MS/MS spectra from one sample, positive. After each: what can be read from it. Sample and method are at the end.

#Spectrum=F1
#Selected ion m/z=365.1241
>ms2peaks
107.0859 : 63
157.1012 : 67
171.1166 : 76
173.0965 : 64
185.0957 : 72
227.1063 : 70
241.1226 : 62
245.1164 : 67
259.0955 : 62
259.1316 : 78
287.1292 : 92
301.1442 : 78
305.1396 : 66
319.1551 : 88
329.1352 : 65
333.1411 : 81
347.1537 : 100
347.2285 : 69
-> Likely calcium adduct ion: CaC13H24N3O5Na+. (p = 0.63). Retention 5.7 min.

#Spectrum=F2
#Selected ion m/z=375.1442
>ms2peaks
81.0707 : 37 C6H9+
93.0704 : 40 C7H9+
95.0498 : 37 C6H7O+
159.0802 : 38 C11H11O+
169.1015 : 42 C13H13+
173.0958 : 39 C12H13O+
223.1124 : 38 C16H15O+
227.1075 : 39 C15H15O2+
229.1222 : 38 C15H17O2+
241.1227 : 52 C16H17O2+
255.0998 : 39
269.1179 : 63 C17H17O3+
311.1288 : 38 C19H19O4+ (CH2O2 + H2O lost)
315.1239 : 50 C18H19O5+ (C2H4O2 lost)
329.1424 : 50
329.1725 : 44
357.1325 : 54
375.1458 : 100 precursor
-> Ion C20H23O7+, likely [M+H]+ of C20H22O7; structure open. (p = 0.90). Retention 6.1 min.

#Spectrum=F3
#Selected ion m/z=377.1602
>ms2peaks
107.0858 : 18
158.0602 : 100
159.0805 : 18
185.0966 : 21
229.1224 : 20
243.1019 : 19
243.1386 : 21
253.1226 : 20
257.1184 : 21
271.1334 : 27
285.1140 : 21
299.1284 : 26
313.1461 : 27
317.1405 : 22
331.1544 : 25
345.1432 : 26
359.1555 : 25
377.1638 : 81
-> Losses from the precursor: C2H4O2 to 317.1405, CH2O2 + H2O to 313.1461. Low-mass fragments fit 107.0858 C8H11+. Retention 6.0 min.

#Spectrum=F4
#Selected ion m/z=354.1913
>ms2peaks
88.0400 : 100 C3H6NO2+
95.0861 : 56 C7H11+
109.0653 : 31 C7H9O+
119.0860 : 39 C9H11+
133.1011 : 34
145.1014 : 34 C11H13+
147.0806 : 32 C10H11O+
161.0959 : 38 C11H13O+
173.0961 : 38 C12H13O+
175.1119 : 40 C12H15O+
189.0914 : 37 C12H13O2+
203.1068 : 54 C13H15O2+
231.1017 : 34
280.1184 : 32 C14H18NO5+ (C4H10O lost)
294.1343 : 33 C15H20NO5+ (C3H8O lost)
294.1704 : 79 C16H24NO4+ (C2H4O2 lost)
322.1291 : 51
354.1919 : 99 precursor
-> Ion C18H28NO6+, likely [M+H]+ of C18H27NO6; structure open. (p = 0.82). Retention 6.1 min.

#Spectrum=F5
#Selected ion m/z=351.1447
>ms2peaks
109.0650 : 36 C7H9O+
119.0859 : 36 C9H11+
145.1006 : 37
159.0811 : 37 C11H11O+
173.0962 : 36 C12H13O+
199.0755 : 36 C13H11O2+
203.0700 : 44 C12H11O3+
203.1071 : 52 C13H15O2+
217.1226 : 41 C14H17O2+
227.1075 : 49 C15H15O2+
231.1007 : 51
245.1169 : 53
259.1339 : 37 C16H19O3+ (C2H4O4 lost)
273.1142 : 60
287.1289 : 55 C17H19O4+ (CH2O2 + H2O lost)
305.1398 : 59 C17H21O5+ (CH2O2 lost)
333.1360 : 64
351.1455 : 100 precursor
-> Ion C18H23O7+, likely [M+H]+ of C18H22O7; structure open. (p = 0.88). Retention 6.0 min.

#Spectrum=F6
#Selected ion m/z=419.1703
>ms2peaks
81.0707 : 27 C6H9+
83.0499 : 28 C5H7O+
95.0498 : 22 C6H7O+
107.0863 : 24 C8H11+
109.0654 : 29 C7H9O+
119.0861 : 26 C9H11+
135.0805 : 21 C9H11O+
163.0753 : 23 C10H11O2+
173.0964 : 24 C12H13O+
211.1122 : 24 C15H15O+
253.1229 : 22 C17H17O2+
267.1381 : 22 C18H19O2+
295.1325 : 25
341.1411 : 23
373.1661 : 26 C21H25O6+ (CH2O2 lost)
387.1511 : 25
401.1635 : 30
419.1722 : 100 precursor
-> Composition C22H27O8+; not identified further. (p = 1.00). Retention 5.9 min.

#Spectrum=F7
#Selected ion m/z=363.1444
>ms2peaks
105.0704 : 32 C8H9+
135.0807 : 32 C9H11O+
157.1014 : 34 C12H13+
211.1127 : 33 C15H15O+
215.1069 : 36 C14H15O2+
229.1213 : 32
239.1076 : 32 C16H15O2+
243.1001 : 33
257.1164 : 47
285.1133 : 32 C17H17O4+ (C2H6O3 lost)
298.2012 : 100
299.2017 : 43
303.1257 : 41
317.1392 : 43 C18H21O5+ (CH2O2 lost)
331.1248 : 32
345.1344 : 43 C19H21O6+ (H2O lost)
345.1709 : 36
363.1468 : 92 precursor
-> Ion C19H23O7+, likely [M+H]+ of C19H22O7; structure open. (p = 0.94). Retention 6.1 min.
Possible structures for C19H22O7 [M+H]+ (probability): 0.14 Nagilactone C, CC(C)c1oc(=O)cc2c1C(O)C1OC(=O)C3(C)C(O)C4OC4C2(C)C13; 0.86 not listed

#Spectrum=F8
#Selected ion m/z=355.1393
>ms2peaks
80.0503 : 19
88.0399 : 100
95.0862 : 38 C7H11+
105.0700 : 18 C8H9+
119.0856 : 25 C9H11+
133.1011 : 22
147.0803 : 17 C10H11O+
157.1014 : 16 C12H13+
161.0955 : 21
175.1116 : 34 C12H15O+
189.0907 : 17 C12H13O2+
202.1222 : 19
203.1068 : 39 C13H15O2+
231.1009 : 16
259.0959 : 17
262.1448 : 17
294.1694 : 53
295.1739 : 21
-> Ion C17H23O8+, likely [M+H]+ of C17H22O8; structure open. (p = 0.97). Retention 5.9 min.

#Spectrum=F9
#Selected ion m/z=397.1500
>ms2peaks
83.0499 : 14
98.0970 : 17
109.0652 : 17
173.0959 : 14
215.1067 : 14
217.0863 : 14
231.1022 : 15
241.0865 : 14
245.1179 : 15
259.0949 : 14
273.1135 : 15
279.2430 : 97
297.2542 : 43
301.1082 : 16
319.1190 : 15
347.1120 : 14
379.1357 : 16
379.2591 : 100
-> Likely calcium adduct ion: CaC13H29N2O9+. (p = 0.54). Retention 5.9 min.

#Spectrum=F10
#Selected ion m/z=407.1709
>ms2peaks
81.0705 : 46 C6H9+
93.0705 : 51 C7H9+
107.0860 : 49 C8H11+
109.0652 : 41 C7H9O+
119.0859 : 55 C9H11+
145.1012 : 44 C11H13+
199.1117 : 41 C14H15O+
241.1222 : 51 C16H17O2+
255.1004 : 42
269.1173 : 44 C17H17O3+
283.1329 : 57 C18H19O3+
301.1440 : 42 C18H21O4+
311.1277 : 46 C19H19O4+ (C2H8O4 lost)
329.1388 : 52 C19H21O5+ (C2H6O3 lost)
343.1551 : 49 C20H23O5+ (CH2O2 + H2O lost)
375.1477 : 67
389.1602 : 52 C21H25O7+ (H2O lost)
407.1734 : 100 precursor
-> Ion C21H27O8+, likely [M+H]+ of C21H26O8; structure open. (p = 0.78). Retention 6.1 min.
Possible structures for C21H26O8 [M+H]+ (probability): 0.20 Ailantinol A, COC(=O)C(C)C1CC(=O)OC2CC3C(C)=CC(=O)C(O)C3(C)C3C(=O)OCC213; 0.80 not listed

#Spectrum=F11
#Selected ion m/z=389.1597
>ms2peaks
81.0707 : 55 C6H9+
83.0498 : 73 C5H7O+
105.0705 : 57 C8H9+
107.0860 : 100 C8H11+
109.0651 : 83 C7H9O+
119.0857 : 72 C9H11+
133.1015 : 56
197.1333 : 62 C15H17+
211.1112 : 66
241.1233 : 58 C16H17O2+
255.1395 : 58 C17H19O2+
269.1176 : 56 C17H17O3+
283.1336 : 68 C18H19O3+
311.1287 : 61 C19H19O4+ (C2H6O3 lost)
329.1410 : 94
343.1571 : 61
357.1389 : 56
371.1509 : 68 C21H23O6+ (H2O lost)
-> Ion C21H25O7+, likely [M+H]+ of C21H24O7; structure open. (p = 0.85). Retention 6.0 min.

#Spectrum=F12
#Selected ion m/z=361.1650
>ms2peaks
69.0707 : 24 C5H9+
81.0707 : 30 C6H9+
95.0862 : 36 C7H11+
107.0860 : 22 C8H11+
109.1015 : 22 C8H13+
211.1119 : 24 C15H15O+
213.0905 : 23
227.1072 : 26 C15H15O2+
241.1218 : 22
245.1772 : 32
297.1496 : 22 C19H21O3+ (CH2O2 + H2O lost)
301.1100 : 22
315.1609 : 28 C19H23O4+ (CH2O2 lost)
324.3261 : 100
325.3291 : 50
342.3367 : 52
343.1577 : 28
343.3405 : 29
-> Ion C20H25O6+, likely [M+H]+ of C20H24O6; structure open. (p = 0.82). Retention 5.9 min.
Possible structures for C20H24O6 [M+H]+ (probability): 0.06 Triptolide, CC(C)C12OC1C1OC13C1(C)CCC4=C(COC4=O)C1CC1OC13C2O; 0.05 CC(C)C12OC1C13OC1CC1C4=C(CCC1(C)C31OC1C2O)C(=O)OC4; 0.89 not listed

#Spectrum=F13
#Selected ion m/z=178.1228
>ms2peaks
58.0661 : 100 C3H8N+
72.0816 : 25 C4H10N+
74.0608 : 9 C3H8NO+
91.0548 : 6 C7H7+ (C4H9NO lost)
93.0705 : 4 C7H9+ (C4H7NO lost)
95.0497 : 5 C6H7O+ (C5H9N lost)
105.0340 : 10 C7H5O+ (C4H11N lost)
105.0703 : 8 C8H9+ (C3H7NO lost)
107.0859 : 5 C8H11+ (C3H5NO lost)
117.0702 : 6 C9H9+ (C2H7NO lost)
119.0858 : 11 C9H11+ (C2H5NO lost)
133.1012 : 10
137.0599 : 5
137.0961 : 8 C9H13O+ (C2H3N lost)
151.0754 : 5
151.1118 : 5 C10H15O+ (HCN lost)
161.0960 : 7 C11H13O+ (NH3 lost)
178.1223 : 66 precursor
-> Ion C11H16NO+, likely [M+H]+ of C11H15NO; structure open. (p = 0.71). Retention 5.9 min.

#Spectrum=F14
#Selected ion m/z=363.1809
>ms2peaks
105.0704 : 52 C8H9+
119.0860 : 52 C9H11+
157.1012 : 65 C12H13+
211.1121 : 56 C15H15O+
215.1069 : 55 C14H15O2+
229.1224 : 58 C15H17O2+
239.1068 : 53
243.0995 : 52
257.0911 : 94
257.1178 : 66 C16H17O3+
271.1329 : 52 C17H19O3+ (C3H8O3 lost)
285.1131 : 65 C17H17O4+ (C3H10O2 lost)
299.1284 : 64 C18H19O4+ (C2H8O2 lost)
303.1272 : 55
317.1389 : 81 C18H21O5+ (C2H6O lost)
331.1268 : 100
345.1349 : 77
346.1288 : 59
-> Ion C20H27O6+, likely [M+H]+ of C20H26O6; structure open. (p = 0.95). Retention 5.8 min.

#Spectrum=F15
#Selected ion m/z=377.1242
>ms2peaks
90.0555 : 66
201.0919 : 55 C13H13O2+
211.1119 : 61 C15H15O+
225.1283 : 63 C16H17O+
229.0857 : 54
243.1015 : 64 C15H15O3+
253.1239 : 62 C17H17O2+
257.1174 : 64 C16H17O3+
271.1347 : 58 C17H19O3+
285.1147 : 58
299.1309 : 60
300.1241 : 61
313.1458 : 91
317.1437 : 81
331.1569 : 74
345.1440 : 62
359.1509 : 100
377.1258 : 85 precursor
-> Tentative composition C19H21O8+. May be an in-source fragment. (p = 0.89). Retention 5.7 min.

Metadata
Source given for the study: environmental samples
Sample metadata: method: laboratory 12; material: algae extract 15% in marine DOM; extract: PPL solid-phase extraction
Title: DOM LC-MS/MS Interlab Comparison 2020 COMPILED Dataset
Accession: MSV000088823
